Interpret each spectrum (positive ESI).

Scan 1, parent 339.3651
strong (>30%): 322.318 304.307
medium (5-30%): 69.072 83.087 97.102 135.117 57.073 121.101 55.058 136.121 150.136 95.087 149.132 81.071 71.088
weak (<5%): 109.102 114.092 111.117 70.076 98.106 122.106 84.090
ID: Low-mass fragments fit 135.117 C10H15+, 121.101 C9H13+, 97.102 C7H13+. No confident formula. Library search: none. RT = 273 s

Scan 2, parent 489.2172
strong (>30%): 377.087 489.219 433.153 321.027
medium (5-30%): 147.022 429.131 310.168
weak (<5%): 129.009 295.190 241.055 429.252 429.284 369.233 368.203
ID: Best ion formula, uncertain: C23H39O7P2+. This ion alone may not settle the call. RT = 133 s.
Peak formulas, by exact mass: 489.219 C23H39O7P2+ precursor; 433.153 C19H31O7P2+ (C4H8 lost); 321.027 C11H15O7P2+ (C12H24 lost); 295.190 C17H27O4+ (C6H12O3P2 lost)

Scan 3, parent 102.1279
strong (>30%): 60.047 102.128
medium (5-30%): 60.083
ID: Best ion formula, uncertain: C6H16N+. RT = 56 s

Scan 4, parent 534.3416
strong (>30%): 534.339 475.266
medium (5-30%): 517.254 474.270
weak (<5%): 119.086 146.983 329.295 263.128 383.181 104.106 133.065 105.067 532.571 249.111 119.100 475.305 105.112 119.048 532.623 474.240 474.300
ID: Low-mass fragments fit 119.086 C9H11+, 104.106 C5H14NO+. No confident formula. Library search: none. RT = 115 s

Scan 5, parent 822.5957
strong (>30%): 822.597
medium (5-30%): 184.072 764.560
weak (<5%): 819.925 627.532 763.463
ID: Best ion formula, uncertain: C47H85NO8P+. This scan alone may not settle the call. RT = 362 s.
Peak formulas, by exact mass: 822.597 C47H85NO8P+ precursor; 764.560 C44H79NO7P+ (C3H6O lost); 184.072 C9H12O4+•

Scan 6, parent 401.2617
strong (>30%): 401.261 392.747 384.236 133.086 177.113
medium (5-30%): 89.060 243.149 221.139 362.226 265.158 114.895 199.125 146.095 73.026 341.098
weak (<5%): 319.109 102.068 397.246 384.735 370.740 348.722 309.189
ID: Precursor loses NH3 to 384.236. Low-mass fragments fit 133.086 C6H13O3+, 89.060 C4H9O2+. No confident formula. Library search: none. RT = 21 s

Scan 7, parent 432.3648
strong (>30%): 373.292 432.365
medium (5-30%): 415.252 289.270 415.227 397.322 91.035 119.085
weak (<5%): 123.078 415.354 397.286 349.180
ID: Precursor loses C3H9N to 373.292. Low-mass fragments fit 119.085 C9H11+. Candidate ion formulas, none certain: C24H50NO5+ (score 0.11, explains 29%). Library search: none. RT = 100 s

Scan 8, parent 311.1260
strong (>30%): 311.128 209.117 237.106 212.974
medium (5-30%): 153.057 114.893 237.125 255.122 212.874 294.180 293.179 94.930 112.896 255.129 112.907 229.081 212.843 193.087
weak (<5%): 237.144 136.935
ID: Best ion formula, uncertain: C19H19O4+. The call may need more than this one scan. RT = 26 s

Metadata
Source: Homo sapiens
Material: plasma
Project: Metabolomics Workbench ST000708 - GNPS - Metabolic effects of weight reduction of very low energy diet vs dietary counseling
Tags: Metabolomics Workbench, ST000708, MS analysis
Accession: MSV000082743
